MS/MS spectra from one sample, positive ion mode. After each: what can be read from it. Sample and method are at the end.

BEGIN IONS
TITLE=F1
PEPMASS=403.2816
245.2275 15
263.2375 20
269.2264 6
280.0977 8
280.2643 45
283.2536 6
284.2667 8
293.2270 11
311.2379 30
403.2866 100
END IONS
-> Unknown. Observed at 2.1 min.

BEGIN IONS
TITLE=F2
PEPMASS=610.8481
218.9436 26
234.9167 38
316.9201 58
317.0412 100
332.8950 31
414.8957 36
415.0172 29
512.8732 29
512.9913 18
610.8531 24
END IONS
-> Likely inorganic or metal-containing ion. Estimated probability 0.65. Observed at 0.5 min.

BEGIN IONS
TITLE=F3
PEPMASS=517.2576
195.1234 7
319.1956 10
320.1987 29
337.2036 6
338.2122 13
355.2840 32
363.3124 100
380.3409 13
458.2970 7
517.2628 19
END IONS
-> Ranked ion formulas (unconfirmed): C24H41N2O8S+, score 0.09. Observed at 1.9 min.

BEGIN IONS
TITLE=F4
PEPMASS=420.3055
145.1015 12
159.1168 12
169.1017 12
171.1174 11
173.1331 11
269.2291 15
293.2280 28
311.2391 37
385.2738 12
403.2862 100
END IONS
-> By mass alone: 173.1331 C13H17+, 171.1174 C13H15+, 169.1017 C13H13+, 159.1168 C12H15+, 145.1015 C11H13+. Observed at 2.1 min.

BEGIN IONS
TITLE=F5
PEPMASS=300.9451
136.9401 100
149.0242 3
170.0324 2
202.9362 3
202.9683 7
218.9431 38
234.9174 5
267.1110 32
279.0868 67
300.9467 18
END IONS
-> Likely inorganic or metal-containing ion. Estimated probability 0.80. Observed at 0.4 min.

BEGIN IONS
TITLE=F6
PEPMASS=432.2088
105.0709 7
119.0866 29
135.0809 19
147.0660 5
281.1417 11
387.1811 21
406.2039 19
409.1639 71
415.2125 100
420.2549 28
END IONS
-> By mass alone: 135.0809 C9H11O+, 119.0866 C9H11+, 105.0709 C8H9+. Observed at 0.6 min.

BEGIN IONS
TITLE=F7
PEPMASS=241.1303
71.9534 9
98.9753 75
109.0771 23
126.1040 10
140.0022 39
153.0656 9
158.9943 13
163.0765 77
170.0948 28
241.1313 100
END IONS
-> Best ion formula, uncertain: C10H17N4O3+. Observed at 0.9 min.

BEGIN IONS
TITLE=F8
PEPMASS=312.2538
53.0410 3
57.0726 17
57.0802 3
118.0816 4
127.0852 9
165.0882 22
183.1015 100 C10H15O3+
312.2497 17
END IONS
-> Best ion formula, uncertain: C18H34NO3+. Estimated probability 0.85. Observed at 1.3 min.

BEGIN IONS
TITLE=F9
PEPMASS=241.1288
96.0690 5
109.0763 16 C6H9N2+
126.1027 6 C6H12N3+
153.0659 8 C7H9N2O2+ (piece *C(Cc1cncn1C)C(=O)O)
170.0922 21 C7H12N3O2+ (piece *NC(Cc1cncn1C)C(=O)O)
197.1390 5
204.1222 4
224.1039 5 C10H14N3O3+
229.1558 19
241.1301 100 C10H17N4O3+ (precursor)
END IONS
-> [M+H]+ of C10H16N4O3, probably Anserine, Cn1cncc1CC(NC(=O)CCN)C(=O)O. Estimated probability 0.86. Observed at 0.4 min.
Structure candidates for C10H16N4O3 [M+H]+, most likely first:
- Anserine, Cn1cncc1CC(NC(=O)CCN)C(=O)O: 0.86
- other: 0.14

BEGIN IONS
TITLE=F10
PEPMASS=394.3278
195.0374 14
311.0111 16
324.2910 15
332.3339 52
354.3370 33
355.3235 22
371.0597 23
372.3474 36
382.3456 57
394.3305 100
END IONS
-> Best ion formula, uncertain: C22H45NNaO3+. This ion alone may not settle the call. Some main peaks are unassigned, so the spectrum may be mixed. Observed at 1.5 min.

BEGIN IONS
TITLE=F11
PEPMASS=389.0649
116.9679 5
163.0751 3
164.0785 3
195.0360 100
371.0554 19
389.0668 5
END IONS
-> The ion at 195.0360 would be the monomer if this is a proton-bound dimer. Neutral losses: H2O to 371.0554. Observed at 1.0 min.

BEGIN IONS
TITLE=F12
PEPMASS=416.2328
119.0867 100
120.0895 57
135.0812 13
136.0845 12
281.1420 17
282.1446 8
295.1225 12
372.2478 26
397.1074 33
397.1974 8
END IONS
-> By mass alone: 135.0812 C9H11O+, 119.0867 C9H11+. Observed at 0.7 min.

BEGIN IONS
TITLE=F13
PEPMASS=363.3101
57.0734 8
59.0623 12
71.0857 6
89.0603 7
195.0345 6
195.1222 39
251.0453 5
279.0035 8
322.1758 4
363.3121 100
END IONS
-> Composition C20H43O5+; not identified further. Observed at 1.5 min.

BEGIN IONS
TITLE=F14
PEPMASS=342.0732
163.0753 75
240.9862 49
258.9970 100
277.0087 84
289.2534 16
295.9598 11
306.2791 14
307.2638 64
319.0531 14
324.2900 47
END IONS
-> No annotation. Observed at 0.9 min.

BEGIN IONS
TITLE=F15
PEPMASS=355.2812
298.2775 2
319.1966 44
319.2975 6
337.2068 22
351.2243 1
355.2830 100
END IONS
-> Best ion formula, uncertain: C19H40NaO4+. This ion alone may not settle the call. Observed at 1.9 min.

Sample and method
Source: Rattus norvegicus
Preparation in this study: Lipid extraction from supraspinatus muscle.
Health: rotator cuff tear
Material: supraspinatus muscle
Setting: right shoulder
Time: 10 days after surgery
Data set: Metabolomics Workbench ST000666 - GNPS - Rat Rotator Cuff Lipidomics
Tags: Metabolomics Workbench, ST000666, MS analysis
